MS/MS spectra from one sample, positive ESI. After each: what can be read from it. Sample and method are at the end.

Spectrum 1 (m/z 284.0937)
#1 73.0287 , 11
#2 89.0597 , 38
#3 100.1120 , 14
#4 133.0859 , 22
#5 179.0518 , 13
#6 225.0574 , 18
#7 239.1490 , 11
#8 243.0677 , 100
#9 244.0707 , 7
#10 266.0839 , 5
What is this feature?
Reads as iron adduct ion (FeC12H22NO3+). Elutes at 163 s.

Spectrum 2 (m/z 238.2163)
#1 73.0287 , 14
#2 81.0700 , 23 = C6H9+
#3 89.0598 , 90
#4 95.0856 , 23 = C7H11+
#5 119.0856 , 14 = C9H11+
#6 133.0860 , 35
#7 147.1169 , 40
#8 203.1795 , 100 = C15H23+
#9 220.2061 , 42 = C15H26N+
#10 238.2170 , 21 = C15H28NO+ precursor
Best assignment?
Likely formula C15H27NO ([M+H]+, ion C15H28NO+). Likely class: Prenol lipids. Elutes at 163 s.

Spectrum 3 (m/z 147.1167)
#1 55.0547 , 5 = C4H7+
#2 88.9525 , 7
#3 91.0542 , 12 = C7H7+
#4 105.0699 , 100 = C8H9+
#5 118.0652 , 17
#6 119.0857 , 38 = C9H11+
#7 123.9645 , 38
#8 124.0149 , 41
#9 142.0255 , 7
#10 147.1169 , 84 = C11H15+ precursor
Identity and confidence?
Composition C11H15+; not identified further. A better scan would help confirm this. Elutes at 163 s.

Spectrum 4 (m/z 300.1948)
#1 70.0654 , 6
#2 89.0597 , 14
#3 96.0808 , 15
#4 133.0860 , 8
#5 180.1019 , 11 = C10H14NO2+
#6 191.1066 , 22 = C12H15O2+
#7 217.1227 , 4 = C14H17O2+
#8 282.1847 , 5 = C19H24NO+
#9 283.1728 , 6
#10 300.1956 , 100 = C19H26NO2+ precursor
Which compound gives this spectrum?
Ion formula probably C19H26NO2+. This ion alone may not settle the call. Elutes at 164 s.

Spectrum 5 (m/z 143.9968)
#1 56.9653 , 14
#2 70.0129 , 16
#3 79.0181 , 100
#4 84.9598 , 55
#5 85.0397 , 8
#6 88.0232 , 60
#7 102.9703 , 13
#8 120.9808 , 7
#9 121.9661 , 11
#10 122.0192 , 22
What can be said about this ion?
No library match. Formula: undetermined. Low-mass fragments fit 79.0181 C5H3O+. Elutes at 166 s.

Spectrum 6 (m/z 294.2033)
#1 73.0288 , 6 = C3H5O2+
#2 124.1122 , 12 = C8H14N+
#3 136.1099 , 19 = C7H15NNa+
#4 180.0995 , 100 = C8H15NNaO2+
#5 181.1027 , 3
#6 207.0992 , 99 = C10H16NaO3+
#7 276.1927 , 8 = C15H27NNaO2+
#8 276.2299 , 3
#9 294.2046 , 12 = C15H29NNaO3+ precursor
Identity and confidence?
Likely formula C15H29NO3 ([M+Na]+, ion C15H29NNaO3+). Elutes at 166 s.

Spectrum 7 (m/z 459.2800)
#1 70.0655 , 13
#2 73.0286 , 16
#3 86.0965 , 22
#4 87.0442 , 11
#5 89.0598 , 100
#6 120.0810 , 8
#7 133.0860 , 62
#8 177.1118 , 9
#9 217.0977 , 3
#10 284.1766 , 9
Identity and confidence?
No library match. Candidate ion formulas, none certain: C21H39N4O7+ (score 0.13, explains 91%). Low-mass fragments fit 133.0860 C6H13O3+, 120.0810 C8H10N+, 89.0598 C4H9O2+, 87.0442 C4H7O2+, 86.0965 C5H12N+, 73.0286 C3H5O2+, 70.0655 C4H8N+. Often a marker: 133.0860 (polyethylene glycol unit), 89.0598 (polyethylene glycol unit), 86.0965 (leucine or isoleucine immonium); isomers are possible. Elutes at 167 s.

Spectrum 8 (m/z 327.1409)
#1 73.0287 , 9 = C3H5O2+
#2 87.0442 , 8 = C4H7O2+
#3 89.0598 , 100 = C4H9O2+
#4 133.0859 , 50 = C6H13O3+
#5 177.1121 , 10 = C8H17O4+
#6 223.0939 , 8 = C10H16NaO4+
#7 227.0892 , 15 = C9H16NaO5+
#8 243.0909 , 5
#9 283.1757 , 11
#10 327.1426 , 46 = C14H24NaO7+ precursor
Best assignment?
Likely formula C14H24O7 ([M+Na]+, ion C14H24NaO7+). A better scan would help confirm this. Elutes at 167 s.

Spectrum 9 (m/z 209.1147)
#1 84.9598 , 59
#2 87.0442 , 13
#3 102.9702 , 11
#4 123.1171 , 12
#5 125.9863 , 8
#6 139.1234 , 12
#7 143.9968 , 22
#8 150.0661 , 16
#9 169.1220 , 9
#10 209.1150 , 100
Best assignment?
Ion formula probably C10H18NaO3+. The call may need more than this one scan. Elutes at 167 s.

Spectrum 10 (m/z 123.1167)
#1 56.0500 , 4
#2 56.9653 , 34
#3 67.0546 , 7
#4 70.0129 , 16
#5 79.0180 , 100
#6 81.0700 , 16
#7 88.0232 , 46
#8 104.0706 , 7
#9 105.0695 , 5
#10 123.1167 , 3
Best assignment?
Ion formula probably C9H15+. Much of the strong signal is not assigned to this ion. Elutes at 168 s.

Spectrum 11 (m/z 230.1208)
#1 89.0419 , 10 = C4H9S+
#2 98.0963 , 11 = C6H12N+
#3 109.1012 , 9 = C8H13+
#4 127.1116 , 4 = C8H15O+
#5 154.0865 , 5 = C8H12NO2+
#6 182.1176 , 100 = C10H16NO2+
#7 183.1216 , 6
#8 195.1380 , 7
#9 212.0923 , 5
#10 230.1217 , 7 = C11H20NO2S+ precursor
Annotation?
Likely formula C11H19NO2S ([M+H]+, ion C11H20NO2S+). Elutes at 168 s.
Chance of each structure for C11H19NO2S [M+H]+: CSCCCN1C(=O)CC(C)(C)CC1=O (in silico), p=0.10; not listed, p=0.90

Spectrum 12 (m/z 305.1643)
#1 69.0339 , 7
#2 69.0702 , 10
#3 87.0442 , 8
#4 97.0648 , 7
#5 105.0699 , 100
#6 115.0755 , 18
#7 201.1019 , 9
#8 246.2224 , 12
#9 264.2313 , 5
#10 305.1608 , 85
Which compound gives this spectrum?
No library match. Formula: undetermined. Low-mass fragments fit 115.0755 C6H11O2+, 105.0699 C8H9+, 97.0648 C6H9O+, 87.0442 C4H7O2+, 69.0702 C5H9+, 69.0339 C4H5O+. Elutes at 169 s.

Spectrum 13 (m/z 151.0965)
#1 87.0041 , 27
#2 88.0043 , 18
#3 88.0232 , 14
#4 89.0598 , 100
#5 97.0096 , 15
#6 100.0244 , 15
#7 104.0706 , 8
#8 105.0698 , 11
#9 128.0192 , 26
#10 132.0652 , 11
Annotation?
[M+H]+ of C6H14O4; best candidate, uncertain: Triethylene glycol, OCCOCCOCCO. Much of the strong signal is not assigned to this ion. Elutes at 169 s.

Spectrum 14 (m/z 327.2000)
#1 73.0287 , 17 = C3H5O2+
#2 87.0440 , 9 = C4H7O2+
#3 89.0597 , 100 = C4H9O2+
#4 107.0702 , 3
#5 133.0859 , 54 = C6H13O3+
#6 177.1124 , 12 = C8H17O4+
#7 188.1040 , 6
#8 207.0993 , 19
#9 214.0837 , 13
#10 283.1749 , 13 = C12H27O7+
Annotation?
[M+H]+ of C14H30O8, probably heptaethylene glycol, OCCOCCOCCOCCOCCOCCOCCO. Likely class: Organooxygen compounds. Elutes at 170 s.
Chance of each structure for C14H30O8 [M+H]+: heptaethylene glycol, OCCOCCOCCOCCOCCOCCOCCO, p=0.72; not listed, p=0.28

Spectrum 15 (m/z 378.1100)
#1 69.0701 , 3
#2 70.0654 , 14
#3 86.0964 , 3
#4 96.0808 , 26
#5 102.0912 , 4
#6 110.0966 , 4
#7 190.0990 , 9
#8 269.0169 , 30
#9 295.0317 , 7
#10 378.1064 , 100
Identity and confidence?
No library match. Formula: undetermined. Low-mass fragments fit 110.0966 C7H12N+, 96.0808 C6H10N+, 86.0964 C5H12N+, 70.0654 C4H8N+, 69.0701 C5H9+. Often a marker: 70.0654 (proline immonium); isomers are possible. Elutes at 171 s.

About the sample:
Source given for the study: environmental samples
MS platform: Q Exactive
Preparation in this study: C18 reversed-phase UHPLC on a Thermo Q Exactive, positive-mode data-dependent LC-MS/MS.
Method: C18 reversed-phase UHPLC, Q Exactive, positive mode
Data set: EMP 500 Metabolomics
